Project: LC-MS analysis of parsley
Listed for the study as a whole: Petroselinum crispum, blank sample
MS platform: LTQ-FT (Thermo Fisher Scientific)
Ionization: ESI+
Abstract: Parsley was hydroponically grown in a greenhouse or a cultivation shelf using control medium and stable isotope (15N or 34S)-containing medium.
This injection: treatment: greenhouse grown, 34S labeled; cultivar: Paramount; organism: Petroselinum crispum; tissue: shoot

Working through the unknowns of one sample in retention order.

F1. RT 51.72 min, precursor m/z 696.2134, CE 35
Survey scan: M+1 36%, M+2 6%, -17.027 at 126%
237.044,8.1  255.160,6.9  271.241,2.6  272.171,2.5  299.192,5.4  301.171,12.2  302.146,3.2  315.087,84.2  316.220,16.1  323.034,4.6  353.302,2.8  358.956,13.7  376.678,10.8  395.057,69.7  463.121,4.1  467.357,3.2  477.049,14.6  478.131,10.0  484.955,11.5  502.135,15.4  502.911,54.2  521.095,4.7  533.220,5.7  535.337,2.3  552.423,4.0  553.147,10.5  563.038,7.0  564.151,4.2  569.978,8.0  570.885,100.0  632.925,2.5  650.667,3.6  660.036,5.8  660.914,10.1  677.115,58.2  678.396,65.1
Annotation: Tentative composition C31H38NO17+. Much of the strong signal is not assigned to this ion.

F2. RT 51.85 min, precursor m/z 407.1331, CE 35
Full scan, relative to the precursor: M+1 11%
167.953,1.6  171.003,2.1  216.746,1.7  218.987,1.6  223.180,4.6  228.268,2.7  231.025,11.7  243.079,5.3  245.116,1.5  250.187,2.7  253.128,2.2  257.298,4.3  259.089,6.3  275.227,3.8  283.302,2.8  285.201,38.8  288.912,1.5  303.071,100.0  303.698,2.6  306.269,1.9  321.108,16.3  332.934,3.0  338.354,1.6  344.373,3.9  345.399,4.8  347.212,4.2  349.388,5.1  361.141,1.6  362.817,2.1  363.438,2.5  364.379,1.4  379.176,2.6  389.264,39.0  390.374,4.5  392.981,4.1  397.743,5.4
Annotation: Tentative composition C20H23O9+. May be an in-source fragment. Much of the strong signal is not assigned to this ion.

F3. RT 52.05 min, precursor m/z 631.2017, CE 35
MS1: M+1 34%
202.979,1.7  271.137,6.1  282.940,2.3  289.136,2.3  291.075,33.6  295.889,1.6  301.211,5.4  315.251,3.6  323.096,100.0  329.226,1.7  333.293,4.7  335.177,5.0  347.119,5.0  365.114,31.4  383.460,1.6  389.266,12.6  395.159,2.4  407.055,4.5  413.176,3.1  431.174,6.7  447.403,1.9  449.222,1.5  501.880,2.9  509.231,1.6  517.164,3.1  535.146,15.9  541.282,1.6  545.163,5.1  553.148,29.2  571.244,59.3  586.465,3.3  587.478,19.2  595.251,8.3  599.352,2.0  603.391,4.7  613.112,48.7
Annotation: Tentative composition C31H35O14+. Much of the strong signal is not assigned to this ion.

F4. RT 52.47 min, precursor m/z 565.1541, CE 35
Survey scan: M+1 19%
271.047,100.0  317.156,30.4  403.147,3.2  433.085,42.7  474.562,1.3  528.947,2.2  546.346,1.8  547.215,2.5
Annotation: Tentative composition C26H29O14+. This scan alone may not settle the call.

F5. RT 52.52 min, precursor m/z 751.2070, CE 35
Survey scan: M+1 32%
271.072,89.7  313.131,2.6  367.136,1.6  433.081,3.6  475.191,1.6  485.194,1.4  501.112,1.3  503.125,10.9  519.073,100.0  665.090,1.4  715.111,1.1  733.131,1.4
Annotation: Ranked ion formulas (unconfirmed): C28H40N4O18P+ 0.23. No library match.

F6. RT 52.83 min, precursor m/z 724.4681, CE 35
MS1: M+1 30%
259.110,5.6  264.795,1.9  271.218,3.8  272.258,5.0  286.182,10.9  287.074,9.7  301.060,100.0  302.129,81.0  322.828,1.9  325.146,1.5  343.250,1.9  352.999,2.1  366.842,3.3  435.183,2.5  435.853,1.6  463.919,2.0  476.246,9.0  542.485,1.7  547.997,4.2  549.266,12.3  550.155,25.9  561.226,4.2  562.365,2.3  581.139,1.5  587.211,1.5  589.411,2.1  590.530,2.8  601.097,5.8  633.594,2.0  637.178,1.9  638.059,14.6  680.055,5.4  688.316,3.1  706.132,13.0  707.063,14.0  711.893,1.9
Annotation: Ranked ion formulas (unconfirmed): C45H62N3O5+ 0.10. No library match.

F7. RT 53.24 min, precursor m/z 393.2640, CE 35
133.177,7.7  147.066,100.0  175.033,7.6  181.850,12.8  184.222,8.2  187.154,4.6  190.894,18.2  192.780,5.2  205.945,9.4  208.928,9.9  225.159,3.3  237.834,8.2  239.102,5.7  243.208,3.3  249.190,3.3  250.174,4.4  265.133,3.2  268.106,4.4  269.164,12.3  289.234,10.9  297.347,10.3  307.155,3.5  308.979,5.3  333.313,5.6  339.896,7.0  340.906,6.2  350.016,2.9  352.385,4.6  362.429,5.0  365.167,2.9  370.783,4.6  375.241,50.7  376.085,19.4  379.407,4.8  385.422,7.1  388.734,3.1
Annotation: Tentative composition C23H37O5+. Much of the strong signal is not assigned to this ion.

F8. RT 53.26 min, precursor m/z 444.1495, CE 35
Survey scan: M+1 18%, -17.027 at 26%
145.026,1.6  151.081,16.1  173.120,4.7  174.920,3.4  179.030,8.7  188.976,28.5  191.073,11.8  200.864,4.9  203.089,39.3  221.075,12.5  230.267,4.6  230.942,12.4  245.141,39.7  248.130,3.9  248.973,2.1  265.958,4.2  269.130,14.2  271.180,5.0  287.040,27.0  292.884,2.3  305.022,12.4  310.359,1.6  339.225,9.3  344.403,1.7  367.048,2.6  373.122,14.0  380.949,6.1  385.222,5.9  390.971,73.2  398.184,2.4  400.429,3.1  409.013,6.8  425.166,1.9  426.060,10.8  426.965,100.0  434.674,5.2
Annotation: Ion formula C19H26NO11+; adduct and structure open. This scan alone may not settle the call. Much of the strong signal is not assigned to this ion.

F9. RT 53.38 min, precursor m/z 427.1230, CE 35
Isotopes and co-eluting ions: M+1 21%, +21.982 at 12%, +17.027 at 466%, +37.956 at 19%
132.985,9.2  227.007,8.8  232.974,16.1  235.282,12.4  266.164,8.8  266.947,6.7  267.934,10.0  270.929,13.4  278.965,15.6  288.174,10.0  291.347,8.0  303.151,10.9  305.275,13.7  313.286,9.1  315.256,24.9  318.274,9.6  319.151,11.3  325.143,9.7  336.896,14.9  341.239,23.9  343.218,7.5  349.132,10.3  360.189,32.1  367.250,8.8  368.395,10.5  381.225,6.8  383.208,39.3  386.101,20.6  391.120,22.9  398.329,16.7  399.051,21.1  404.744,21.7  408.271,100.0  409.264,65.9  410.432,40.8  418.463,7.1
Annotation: Tentative composition C19H23O11+. Another ion of the same compound would help confirm this. Much of the strong signal is not assigned to this ion.

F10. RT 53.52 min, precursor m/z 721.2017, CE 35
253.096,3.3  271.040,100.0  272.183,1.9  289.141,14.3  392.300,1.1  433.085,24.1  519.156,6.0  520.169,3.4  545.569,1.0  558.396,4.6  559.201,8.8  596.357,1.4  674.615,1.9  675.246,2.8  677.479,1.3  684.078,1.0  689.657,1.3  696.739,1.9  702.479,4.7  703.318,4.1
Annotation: Ranked ion formulas (unconfirmed): C20H42N4O22P+ 0.09. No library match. The spectrum may be mixed.

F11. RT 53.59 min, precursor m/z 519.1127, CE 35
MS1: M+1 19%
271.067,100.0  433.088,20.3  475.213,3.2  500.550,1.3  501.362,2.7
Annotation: Ranked ion formulas (unconfirmed): C22H24NaO13+ 0.18. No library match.

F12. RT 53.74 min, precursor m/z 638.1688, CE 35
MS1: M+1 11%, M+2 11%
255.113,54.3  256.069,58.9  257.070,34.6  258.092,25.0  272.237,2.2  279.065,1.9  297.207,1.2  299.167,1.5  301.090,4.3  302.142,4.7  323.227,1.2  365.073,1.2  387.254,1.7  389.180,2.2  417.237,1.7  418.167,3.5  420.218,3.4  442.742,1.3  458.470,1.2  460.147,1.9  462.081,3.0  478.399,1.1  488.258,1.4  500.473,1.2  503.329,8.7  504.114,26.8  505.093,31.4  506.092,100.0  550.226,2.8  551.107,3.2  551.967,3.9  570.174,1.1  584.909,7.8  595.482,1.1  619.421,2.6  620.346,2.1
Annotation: Ranked ion formulas (unconfirmed): C20H36N3O18S+ 0.27. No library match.

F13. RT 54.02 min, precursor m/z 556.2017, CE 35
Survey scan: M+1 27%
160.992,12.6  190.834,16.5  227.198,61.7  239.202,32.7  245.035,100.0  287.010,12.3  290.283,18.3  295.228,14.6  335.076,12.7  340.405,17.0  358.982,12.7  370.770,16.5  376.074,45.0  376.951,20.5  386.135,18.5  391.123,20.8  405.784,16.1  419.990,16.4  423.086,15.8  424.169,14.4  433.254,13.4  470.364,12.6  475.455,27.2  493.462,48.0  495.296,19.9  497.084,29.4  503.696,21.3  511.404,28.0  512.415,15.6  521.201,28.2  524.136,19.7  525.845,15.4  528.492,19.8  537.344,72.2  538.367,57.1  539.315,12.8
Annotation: Tentative composition C25H34NO13+. This scan alone may not settle the call. Much of the strong signal is not assigned to this ion.

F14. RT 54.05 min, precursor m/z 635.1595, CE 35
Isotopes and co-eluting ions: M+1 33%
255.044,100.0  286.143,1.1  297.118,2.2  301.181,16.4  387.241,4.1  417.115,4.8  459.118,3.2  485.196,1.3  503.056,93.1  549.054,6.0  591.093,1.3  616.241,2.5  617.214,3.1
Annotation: Ranked ion formulas (unconfirmed): C21H37N2O16P2+ 0.09. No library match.

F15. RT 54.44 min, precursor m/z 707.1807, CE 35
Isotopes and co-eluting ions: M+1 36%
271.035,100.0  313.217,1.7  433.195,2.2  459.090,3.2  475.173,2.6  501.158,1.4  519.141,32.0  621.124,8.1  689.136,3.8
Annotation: Ranked ion formulas (unconfirmed): C26H36N4O17P+ 0.16. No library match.

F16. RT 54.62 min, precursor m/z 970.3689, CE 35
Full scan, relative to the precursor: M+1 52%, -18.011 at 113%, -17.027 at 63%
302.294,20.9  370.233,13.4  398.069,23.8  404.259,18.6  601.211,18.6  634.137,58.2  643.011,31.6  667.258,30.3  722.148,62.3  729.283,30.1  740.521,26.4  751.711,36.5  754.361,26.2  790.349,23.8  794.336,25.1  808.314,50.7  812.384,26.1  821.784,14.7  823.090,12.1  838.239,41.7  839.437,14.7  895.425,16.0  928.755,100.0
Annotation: Mass differences fit C6H10O5 to 808.314, C6H8O6 to 794.336. No formula scored well. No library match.
